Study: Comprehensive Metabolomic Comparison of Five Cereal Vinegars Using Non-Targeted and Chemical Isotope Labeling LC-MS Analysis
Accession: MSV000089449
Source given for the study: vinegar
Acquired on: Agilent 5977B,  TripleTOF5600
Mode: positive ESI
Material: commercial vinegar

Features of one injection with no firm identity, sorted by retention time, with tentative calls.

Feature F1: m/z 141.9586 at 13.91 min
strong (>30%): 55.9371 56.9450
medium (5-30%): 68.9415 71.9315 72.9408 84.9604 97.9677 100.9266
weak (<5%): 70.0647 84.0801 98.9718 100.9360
Likely inorganic or metal-containing ion.

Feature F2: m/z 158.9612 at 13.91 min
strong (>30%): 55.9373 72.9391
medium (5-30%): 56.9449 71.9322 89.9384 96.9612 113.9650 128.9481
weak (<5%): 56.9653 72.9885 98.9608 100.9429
Likely inorganic or metal-containing ion.

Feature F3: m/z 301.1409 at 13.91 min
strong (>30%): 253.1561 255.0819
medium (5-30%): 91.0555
Ion formula probably C16H22NaO4+.

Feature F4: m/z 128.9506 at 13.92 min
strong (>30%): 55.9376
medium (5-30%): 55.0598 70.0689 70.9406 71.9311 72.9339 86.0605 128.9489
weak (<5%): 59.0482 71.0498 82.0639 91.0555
Likely inorganic or metal-containing ion.

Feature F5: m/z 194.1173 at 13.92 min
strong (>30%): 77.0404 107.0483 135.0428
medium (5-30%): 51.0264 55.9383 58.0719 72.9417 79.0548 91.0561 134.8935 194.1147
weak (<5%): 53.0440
Ion formula probably C11H16NO2+. This spectrum alone may not be enough to confirm it.

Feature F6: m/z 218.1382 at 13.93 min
strong (>30%): 84.0822 156.1020 [C8H14NO2+] 200.1279 [C10H18NO3+]
medium (5-30%): 70.0665 74.9568 77.0422 82.9792 94.0333 110.0939 120.0815 [C8H10N+] 128.1048 130.0686 131.0094 138.0854
weak (<5%): 55.9367 72.9381 80.0507 [C5H6N+] 81.9603 130.9270 201.1010
Ion formula probably C10H20NO4+. Another ion of the same compound would help confirm this.

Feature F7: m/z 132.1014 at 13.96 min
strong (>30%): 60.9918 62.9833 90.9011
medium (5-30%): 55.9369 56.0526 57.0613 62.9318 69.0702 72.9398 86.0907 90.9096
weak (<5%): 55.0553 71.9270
Composition C6H14NO2+; not identified further. Much of the strong signal is not assigned to this ion.

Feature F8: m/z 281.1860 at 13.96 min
strong (>30%): 70.0673 156.1382 [C9H18NO+] 281.1850 [C15H25N2O3+ precursor]
medium (5-30%): 97.0656 [C6H9O+] 100.0752 [C5H10NO+] 166.1232 [C10H16NO+]
weak (<5%): 55.0559 67.0530 68.0512 69.0708 72.0818 82.0675 84.0834 85.0886 86.0982 93.0385 96.0816 108.0843 114.0895 124.1124 128.1422 138.1272 [C9H16N+] 140.1045 149.0210 150.0254 153.0986 185.1206 253.1901
Likely formula C15H24N2O3 ([M+H]+, ion C15H25N2O3+).
